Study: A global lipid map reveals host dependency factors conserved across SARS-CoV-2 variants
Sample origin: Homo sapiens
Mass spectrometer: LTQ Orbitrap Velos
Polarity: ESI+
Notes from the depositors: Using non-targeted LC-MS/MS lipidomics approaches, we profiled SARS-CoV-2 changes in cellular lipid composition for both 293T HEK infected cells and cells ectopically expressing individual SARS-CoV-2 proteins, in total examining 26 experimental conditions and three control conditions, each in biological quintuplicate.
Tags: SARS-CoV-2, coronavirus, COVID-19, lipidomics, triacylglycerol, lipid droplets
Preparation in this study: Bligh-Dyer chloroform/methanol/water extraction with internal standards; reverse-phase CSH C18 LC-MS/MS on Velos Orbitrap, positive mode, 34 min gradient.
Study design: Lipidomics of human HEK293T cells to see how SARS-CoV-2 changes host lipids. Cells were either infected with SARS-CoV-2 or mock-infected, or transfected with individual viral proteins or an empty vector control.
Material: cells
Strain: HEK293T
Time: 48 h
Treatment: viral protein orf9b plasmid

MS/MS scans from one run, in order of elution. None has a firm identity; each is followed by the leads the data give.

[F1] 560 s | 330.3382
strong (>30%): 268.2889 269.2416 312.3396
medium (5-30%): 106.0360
Best ion formula, uncertain: C20H44NO2+. Some main peaks are unassigned, so the spectrum may be mixed.

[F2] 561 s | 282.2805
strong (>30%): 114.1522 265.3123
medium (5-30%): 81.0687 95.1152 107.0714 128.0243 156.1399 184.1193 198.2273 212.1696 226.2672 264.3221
Best ion formula, uncertain: C18H36NO+. Some main peaks are unassigned, so the spectrum may be mixed.

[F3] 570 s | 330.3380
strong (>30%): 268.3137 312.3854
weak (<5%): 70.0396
Likely formula C20H40O2 ([M+NH4]+, ion C20H44NO2+). (p = 0.74).
Possible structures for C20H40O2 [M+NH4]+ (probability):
  eicosanoate, CCCCCCCCCCCCCCCCCCCC(=O)O (49%)
  ethyl stearate, CCCCCCCCCCCCCCCCCC(=O)OCC (7%)
  Octadecyl acetate, CCCCCCCCCCCCCCCCCCOC(C)=O (5%)
  Decyl decanoate, CCCCCCCCCCOC(=O)CCCCCCCCC (4%)
  not listed (35%)

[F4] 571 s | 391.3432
strong (>30%): 90.0634 133.0865 134.0898 195.1234 [C8H19O5+ (loss of C14H28)]
medium (5-30%): 97.1012 [C7H13+] 107.0706 [C4H11O3+] 151.0974 [C6H15O4+] 177.1123 178.1159 196.1274
weak (<5%): 152.0999
[M+H]+ of C22H46O5; a weak lead is 2-[2-[2-(2-tetradecoxyethoxy)ethoxy]ethoxy]ethanol, CCCCCCCCCCCCCCOCCOCCOCCOCCO or something close to it. Likely class: Organooxygen compounds. (p = 0.53).
Possible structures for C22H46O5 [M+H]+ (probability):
  2-[2-[2-(2-tetradecoxyethoxy)ethoxy]ethoxy]ethanol, CCCCCCCCCCCCCCOCCOCCOCCOCCO (53%)
  not listed (47%)

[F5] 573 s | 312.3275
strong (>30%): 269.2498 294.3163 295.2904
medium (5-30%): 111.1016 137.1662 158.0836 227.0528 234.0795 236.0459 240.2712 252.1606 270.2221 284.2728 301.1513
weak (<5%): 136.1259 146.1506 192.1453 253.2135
Likely formula C20H41NO ([M+H]+, ion C20H42NO+). Some main peaks are unassigned, so the spectrum may be mixed.

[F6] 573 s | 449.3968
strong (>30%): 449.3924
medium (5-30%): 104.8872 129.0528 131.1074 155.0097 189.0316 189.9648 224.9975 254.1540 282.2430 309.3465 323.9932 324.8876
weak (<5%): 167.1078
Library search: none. No confident formula. By mass alone: 167.1078 C10H15O2+, 131.1074 C7H15O2+.

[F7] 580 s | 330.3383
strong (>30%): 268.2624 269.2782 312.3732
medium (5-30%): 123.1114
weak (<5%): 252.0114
Best ion formula, uncertain: C20H44NO2+. Some main peaks are unassigned, so the spectrum may be mixed.

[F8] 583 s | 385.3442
strong (>30%): 115.0870 [C5H11N2O+] 130.0867 [C6H12NO2+] 147.1134 [C6H15N2O2+] 296.2959 [C19H38NO+ (loss of C3H7NO2)]
medium (5-30%): 385.3447 [C22H45N2O3+ (precursor)]
Likely Ornithine-C17:0, CCCCCCCCCCCCCCCCC(=O)NC(CCCN)C(=O)O or a close isomer (C22H44N2O3, [M+H]+). Likely class: Carboxylic acids and derivatives. (p = 0.88).
Possible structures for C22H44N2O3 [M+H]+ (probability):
  Ornithine-C17:0, CCCCCCCCCCCCCCCCC(=O)NC(CCCN)C(=O)O (7%)
  Lys-C16:0, CCCCCCCCCCCCCCCC(=O)NC(CCCCN)C(=O)O (4%)
  not listed (89%)

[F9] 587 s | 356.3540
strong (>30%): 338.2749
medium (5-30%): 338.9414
Best ion formula, uncertain: C22H46NO2+. Some main peaks are unassigned, so the spectrum may be mixed.

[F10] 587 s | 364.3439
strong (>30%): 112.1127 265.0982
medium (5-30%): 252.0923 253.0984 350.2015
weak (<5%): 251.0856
Best ion formula, uncertain: C20H46NO4+. Another ion of the same compound would help confirm this. Some main peaks are unassigned, so the spectrum may be mixed.

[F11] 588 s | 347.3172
strong (>30%): 133.0867 151.0973 [C6H15O4+ (loss of C14H28)]
medium (5-30%): 97.1017 [C7H13+] 107.0705 [C4H11O3+] 342.3232
weak (<5%): 100.0157 141.1639 [C10H21+] 155.9926 170.1400 182.2219
[M+H]+ of C20H42O4; a weak lead is 2-[2-(2-tetradecoxyethoxy)ethoxy]ethanol, CCCCCCCCCCCCCCOCCOCCOCCO or something close to it. Likely class: Organooxygen compounds. (p = 0.52).
Possible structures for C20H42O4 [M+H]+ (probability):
  2-[2-(2-tetradecoxyethoxy)ethoxy]ethanol, CCCCCCCCCCCCCCOCCOCCOCCO (40%)
  not listed (60%)

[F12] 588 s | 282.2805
strong (>30%): 282.2810 [C18H36NO+ (precursor)]
medium (5-30%): 95.0862 [C7H11+ (loss of C11H25NO)] 97.1018 [C7H13+ (loss of C11H23NO)] 111.1174 [C8H15+ (loss of C10H21NO)] 114.0921 [C6H12NO+ (loss of C12H24)] 149.1336 [C11H17+ (loss of C7H19NO)] 247.2435 [C18H31+ (loss of H2O + NH3)] 265.2544 [C18H33O+ (loss of NH3)]
weak (<5%): 97.0654 [C6H9O+ (loss of C12H27N)] 100.0763 [C5H10NO+ (loss of C13H26)] 109.1019 [C8H13+ (loss of C10H23NO)] 111.0811 [C7H11O+ (loss of C11H25N)] 121.1018 [C9H13+ (loss of C9H23NO)] 123.1175 [C9H15+ (loss of C9H21NO)] 128.1080 [C7H14NO+ (loss of C11H22)] 135.1178 [C10H15+ (loss of C8H21NO)] 142.1236 [C8H16NO+ (loss of C10H20)] 156.1395 [C9H18NO+ (loss of C9H18)] 163.1494 184.1709 [C11H22NO+ (loss of C7H14)] 198.1866 [C12H24NO+ (loss of C6H12)] 212.2024 [C13H26NO+ (loss of C5H10)]
A weak lead: FA 18:1 amide, C18H35NO, [M+H]+. (p = 0.61)

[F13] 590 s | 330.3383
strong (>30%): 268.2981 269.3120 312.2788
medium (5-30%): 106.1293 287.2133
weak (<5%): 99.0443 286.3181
Best ion formula, uncertain: C20H44NO2+. This scan alone may not settle the call. Some main peaks are unassigned, so the spectrum may be mixed.

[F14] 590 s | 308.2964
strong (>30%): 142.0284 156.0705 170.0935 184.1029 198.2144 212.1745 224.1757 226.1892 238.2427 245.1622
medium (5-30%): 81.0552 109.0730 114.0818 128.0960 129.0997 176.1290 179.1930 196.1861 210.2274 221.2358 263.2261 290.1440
Best ion formula, uncertain: C20H38NO+. This scan alone may not settle the call. Some main peaks are unassigned, so the spectrum may be mixed.

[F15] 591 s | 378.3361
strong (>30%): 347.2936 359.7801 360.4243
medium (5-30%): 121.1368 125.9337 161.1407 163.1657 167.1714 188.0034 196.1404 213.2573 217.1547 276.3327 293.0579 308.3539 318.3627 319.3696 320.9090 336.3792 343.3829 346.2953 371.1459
Best ion formula, uncertain: C22H45NNaO2+. Another ion of the same compound would help confirm this. Some main peaks are unassigned, so the spectrum may be mixed.
